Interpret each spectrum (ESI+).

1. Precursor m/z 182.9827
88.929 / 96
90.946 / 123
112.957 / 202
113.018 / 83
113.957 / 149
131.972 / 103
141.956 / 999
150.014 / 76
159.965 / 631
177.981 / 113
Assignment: Likely inorganic or metal-containing ion. It comes off at 0.4 min.

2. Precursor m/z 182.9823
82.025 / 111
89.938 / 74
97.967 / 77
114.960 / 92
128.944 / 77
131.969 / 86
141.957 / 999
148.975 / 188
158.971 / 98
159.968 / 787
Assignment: Likely inorganic or metal-containing ion. It comes off at 0.4 min.

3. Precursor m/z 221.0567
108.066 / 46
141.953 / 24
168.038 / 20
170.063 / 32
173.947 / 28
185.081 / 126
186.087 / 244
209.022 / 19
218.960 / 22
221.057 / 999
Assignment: The ion is C10H10ClN4+. This scan alone may not settle the call. It comes off at 1.3 min.

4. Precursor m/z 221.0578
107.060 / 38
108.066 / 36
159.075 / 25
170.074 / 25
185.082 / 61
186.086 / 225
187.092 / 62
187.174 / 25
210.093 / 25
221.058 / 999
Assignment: The ion is C10H10ClN4+. This scan alone may not settle the call. It comes off at 1.3 min.

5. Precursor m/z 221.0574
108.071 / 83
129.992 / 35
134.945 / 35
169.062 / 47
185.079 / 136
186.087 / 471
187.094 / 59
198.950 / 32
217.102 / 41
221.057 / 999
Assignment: The ion is C10H10ClN4+. This scan alone may not settle the call. It comes off at 1.3 min.

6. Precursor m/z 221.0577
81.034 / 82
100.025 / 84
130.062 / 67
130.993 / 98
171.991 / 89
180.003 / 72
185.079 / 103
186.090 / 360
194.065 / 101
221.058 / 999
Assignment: The ion is C10H10ClN4+. This scan alone may not settle the call. It comes off at 1.3 min.

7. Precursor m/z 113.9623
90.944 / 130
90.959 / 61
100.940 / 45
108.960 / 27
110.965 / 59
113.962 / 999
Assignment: Likely inorganic or metal-containing ion. This scan alone may not settle the call. It comes off at 1.5 min.

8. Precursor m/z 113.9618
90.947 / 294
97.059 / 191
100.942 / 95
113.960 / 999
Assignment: Likely inorganic or metal-containing ion. This scan alone may not settle the call. It comes off at 1.5 min.

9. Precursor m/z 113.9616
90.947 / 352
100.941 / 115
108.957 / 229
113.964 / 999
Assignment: Likely inorganic or metal-containing ion. This scan alone may not settle the call. It comes off at 1.8 min.

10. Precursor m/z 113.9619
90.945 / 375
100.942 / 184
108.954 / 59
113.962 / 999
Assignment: Likely inorganic or metal-containing ion. This scan alone may not settle the call. It comes off at 1.8 min.

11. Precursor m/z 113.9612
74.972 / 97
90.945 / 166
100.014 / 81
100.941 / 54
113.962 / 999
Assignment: Likely inorganic or metal-containing ion. It comes off at 2.0 min.

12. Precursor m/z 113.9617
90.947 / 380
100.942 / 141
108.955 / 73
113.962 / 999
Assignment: Likely inorganic or metal-containing ion. This scan alone may not settle the call. It comes off at 2.2 min.

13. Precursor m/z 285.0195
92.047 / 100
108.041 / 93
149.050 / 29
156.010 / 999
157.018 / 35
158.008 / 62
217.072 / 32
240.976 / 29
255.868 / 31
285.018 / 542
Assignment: [M+H]+ of C10H9ClN4O2S; best candidate, uncertain: Sulfaclozine, Nc1ccc(S(=O)(=O)Nc2cncc(Cl)n2)cc1. Class: Benzene and substituted derivatives. This scan alone may not settle the call. It comes off at 2.3 min.
Peaks: 156.010 C6H6NO2S+; 285.018 C10H10ClN4O2S+ precursor
Structure candidates for C10H9ClN4O2S [M+H]+, most likely first: Sulfaclozine, Nc1ccc(S(=O)(=O)Nc2cncc(Cl)n2)cc1, p=0.52; Sulfachloropyridazine, Nc1ccc(S(=O)(=O)Nc2ccc(Cl)nn2)cc1, p=0.33; not listed, p=0.15

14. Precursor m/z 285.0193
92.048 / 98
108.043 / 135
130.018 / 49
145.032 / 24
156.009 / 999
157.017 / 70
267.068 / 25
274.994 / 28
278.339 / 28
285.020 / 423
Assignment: [M+H]+ of C10H9ClN4O2S, probably Sulfachloropyridazine, Nc1ccc(S(=O)(=O)Nc2ccc(Cl)nn2)cc1. Class: Benzene and substituted derivatives. It comes off at 2.3 min.
Peaks: 92.048 C6H6N+; 157.017 C4H5N4OS+; 285.020 C10H10ClN4O2S+ precursor
Structure candidates for C10H9ClN4O2S [M+H]+, most likely first: Sulfachloropyridazine, Nc1ccc(S(=O)(=O)Nc2ccc(Cl)nn2)cc1, p=0.87; Sulfaclozine, Nc1ccc(S(=O)(=O)Nc2cncc(Cl)n2)cc1, p=0.04; not listed, p=0.09

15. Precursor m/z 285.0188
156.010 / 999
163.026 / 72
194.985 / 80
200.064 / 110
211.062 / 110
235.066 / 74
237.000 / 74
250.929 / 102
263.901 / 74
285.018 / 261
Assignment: [M+H]+ of C10H9ClN4O2S; best candidate, uncertain: Sulfachloropyridazine, Nc1ccc(S(=O)(=O)Nc2ccc(Cl)nn2)cc1. It comes off at 2.3 min.
Peaks: 156.010 C6H6NO2S+; 237.000 C9H6ClN4S+; 285.018 C10H10ClN4O2S+ precursor
Structure candidates for C10H9ClN4O2S [M+H]+, most likely first: Sulfachloropyridazine, Nc1ccc(S(=O)(=O)Nc2ccc(Cl)nn2)cc1, p=0.56; Sulfaclozine, Nc1ccc(S(=O)(=O)Nc2cncc(Cl)n2)cc1, p=0.28; not listed, p=0.16

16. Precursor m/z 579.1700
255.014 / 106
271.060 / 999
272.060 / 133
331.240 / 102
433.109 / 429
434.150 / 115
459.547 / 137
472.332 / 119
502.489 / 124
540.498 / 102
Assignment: C27H31O14+; most likely C27H30O14 as [M+H]+. No structure assigned. This scan alone may not settle the call. It comes off at 2.7 min.
Peaks: 255.014 C10H7O8+; 271.060 C15H11O5+; 433.109 C21H21O10+

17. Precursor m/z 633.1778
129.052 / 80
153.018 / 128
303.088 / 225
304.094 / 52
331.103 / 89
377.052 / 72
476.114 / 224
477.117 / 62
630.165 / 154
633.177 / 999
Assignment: Best ion formula, uncertain: C28H34NaO15+. It comes off at 2.8 min.
Peaks: 129.052 C4H10NaO3+; 153.018 C7H5O4+; 331.103 C14H19O9+
Structure candidates for C28H34O15 [M+Na]+, most likely first: Hesperidin, COc1ccc(C2CC(=O)c3c(O)cc(OC4OC(COC5OC(C)C(O)C(O)C5O)C(O)C(O)C4O)cc3O2)cc1O, p=0.10; Clematin, COc1cc(C2CC(=O)c3c(O)cc(OC4OC(COC5OC(C)C(O)C(O)C5O)C(O)C(O)C4O)cc3O2)ccc1O, p=0.05; not listed, p=0.85

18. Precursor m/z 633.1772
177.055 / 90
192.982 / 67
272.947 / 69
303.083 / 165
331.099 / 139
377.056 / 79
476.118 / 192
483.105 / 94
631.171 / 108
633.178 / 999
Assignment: Best ion formula, uncertain: C28H34NaO15+. It comes off at 2.8 min.
Peaks: 177.055 C10H9O3+; 192.982 CH5O11+; 303.083 C14H16NaO6+
Structure candidates for C28H34O15 [M+Na]+, most likely first: Hesperidin, COc1ccc(C2CC(=O)c3c(O)cc(OC4OC(COC5OC(C)C(O)C(O)C5O)C(O)C(O)C4O)cc3O2)cc1O, p=0.07; Clematin, COc1cc(C2CC(=O)c3c(O)cc(OC4OC(COC5OC(C)C(O)C(O)C5O)C(O)C(O)C4O)cc3O2)ccc1O, p=0.04; Neohesperidin, COc1ccc(C2CC(=O)c3c(O)cc(OC4OC(CO)C(O)C(O)C4OC4OC(C)C(O)C(O)C4O)cc3O2)cc1O, p=0.03; not listed, p=0.86

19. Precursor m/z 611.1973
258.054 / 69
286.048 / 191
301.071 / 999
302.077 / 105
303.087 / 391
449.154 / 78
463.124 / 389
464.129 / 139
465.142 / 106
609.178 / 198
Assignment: Likely Hesperidin, COc1ccc(C2CC(=O)c3c(O)cc(OC4OC(COC5OC(C)C(O)C(O)C5O)C(O)C(O)C4O)cc3O2)cc1O or a close isomer (C28H34O15, [M+H]+). Class: Flavonoids. It comes off at 2.8 min.
Peaks: 301.071 C16H13O6+; 303.087 C16H15O6+; 463.124 C22H23O11+; 465.142 C22H25O11+
Structure candidates for C28H34O15 [M+H]+, most likely first: Hesperidin, COc1ccc(C2CC(=O)c3c(O)cc(OC4OC(COC5OC(C)C(O)C(O)C5O)C(O)C(O)C4O)cc3O2)cc1O, p=0.34; Neohesperidin, COc1ccc(C2CC(=O)c3c(O)cc(OC4OC(CO)C(O)C(O)C4OC4OC(C)C(O)C(O)C4O)cc3O2)cc1O, p=0.04; Clematin, COc1cc(C2CC(=O)c3c(O)cc(OC4OC(COC5OC(C)C(O)C(O)C5O)C(O)C(O)C4O)cc3O2)ccc1O, p=0.04; COc1ccc(C=CC(=O)c2c(O)cc(OC3OC(CO)C(O)C(O)C3OC3OC(C)C(O)C(O)C3O)cc2O)cc1O, p=0.04; not listed, p=0.54

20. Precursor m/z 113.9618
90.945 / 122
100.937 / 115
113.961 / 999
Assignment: Likely inorganic or metal-containing ion. This scan alone may not settle the call. It comes off at 3.1 min.

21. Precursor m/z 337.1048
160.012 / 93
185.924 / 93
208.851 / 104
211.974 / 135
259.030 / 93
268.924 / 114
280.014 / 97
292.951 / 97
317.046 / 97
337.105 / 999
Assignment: Best ion formula, uncertain: C18H18NaO5+. It comes off at 3.3 min.

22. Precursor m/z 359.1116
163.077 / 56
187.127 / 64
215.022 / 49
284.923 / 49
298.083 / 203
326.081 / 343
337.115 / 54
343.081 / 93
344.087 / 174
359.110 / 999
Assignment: C19H19O7+; most likely C19H18O7 as [M+H]+. No structure assigned. It comes off at 4.0 min.

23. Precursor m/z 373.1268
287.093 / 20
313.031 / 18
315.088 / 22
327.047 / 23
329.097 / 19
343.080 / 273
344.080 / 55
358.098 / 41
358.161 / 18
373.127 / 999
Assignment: C20H21O7+; most likely C20H20O7 as [M+H]+. No structure assigned. It comes off at 4.5 min.
Peaks: 287.093 C16H15O5+; 315.088 C17H15O6+; 343.080 C18H15O7+; 373.127 C20H21O7+ precursor

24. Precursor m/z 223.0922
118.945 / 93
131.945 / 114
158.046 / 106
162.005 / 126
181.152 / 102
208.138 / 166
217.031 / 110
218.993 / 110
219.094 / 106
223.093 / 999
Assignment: Best ion formula, uncertain: C10H16NaO4+. This ion alone may not settle the call. It comes off at 4.6 min.

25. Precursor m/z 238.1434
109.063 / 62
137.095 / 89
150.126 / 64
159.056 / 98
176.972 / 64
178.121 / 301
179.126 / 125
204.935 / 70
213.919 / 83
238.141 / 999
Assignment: C13H20NO3+; most likely C13H19NO3 as [M+H]+. No structure assigned. It comes off at 4.7 min.

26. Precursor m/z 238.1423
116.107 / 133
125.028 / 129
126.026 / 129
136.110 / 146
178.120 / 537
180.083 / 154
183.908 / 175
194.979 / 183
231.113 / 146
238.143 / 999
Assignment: The ion is C13H20NO3+. This scan alone may not settle the call. Some main peaks are unassigned, so the spectrum may be mixed. It comes off at 4.7 min.

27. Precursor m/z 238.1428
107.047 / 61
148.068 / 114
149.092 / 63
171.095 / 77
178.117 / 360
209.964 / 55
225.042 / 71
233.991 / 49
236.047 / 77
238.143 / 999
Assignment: The ion is C13H20NO3+. This scan alone may not settle the call. It comes off at 4.8 min.

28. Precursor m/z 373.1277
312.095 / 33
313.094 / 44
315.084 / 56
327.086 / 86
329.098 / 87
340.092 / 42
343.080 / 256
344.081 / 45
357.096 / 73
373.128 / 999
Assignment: C20H21O7+; most likely C20H20O7 as [M+H]+. No structure assigned. Class: Flavonoids. It comes off at 4.8 min.
Peaks: 315.084 C17H15O6+; 327.086 C18H15O6+; 343.080 C18H15O7+; 357.096 C19H17O7+; 373.128 C20H21O7+ precursor

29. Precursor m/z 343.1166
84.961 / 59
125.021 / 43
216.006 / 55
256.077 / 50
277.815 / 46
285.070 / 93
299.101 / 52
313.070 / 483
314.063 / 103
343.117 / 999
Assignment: C19H19O6+; most likely C19H18O6 as [M+H]+. No structure assigned. It comes off at 4.9 min.
Peaks: 313.070 C17H13O6+; 343.117 C19H19O6+ precursor

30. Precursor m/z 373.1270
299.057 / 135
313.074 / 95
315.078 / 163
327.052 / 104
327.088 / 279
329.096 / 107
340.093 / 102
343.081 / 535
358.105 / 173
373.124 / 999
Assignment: C20H21O7+; most likely C20H20O7 as [M+H]+. No structure assigned. It comes off at 4.9 min.

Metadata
Source: Citrus sinensis
Mass spectrometer: maXis 4G
Sample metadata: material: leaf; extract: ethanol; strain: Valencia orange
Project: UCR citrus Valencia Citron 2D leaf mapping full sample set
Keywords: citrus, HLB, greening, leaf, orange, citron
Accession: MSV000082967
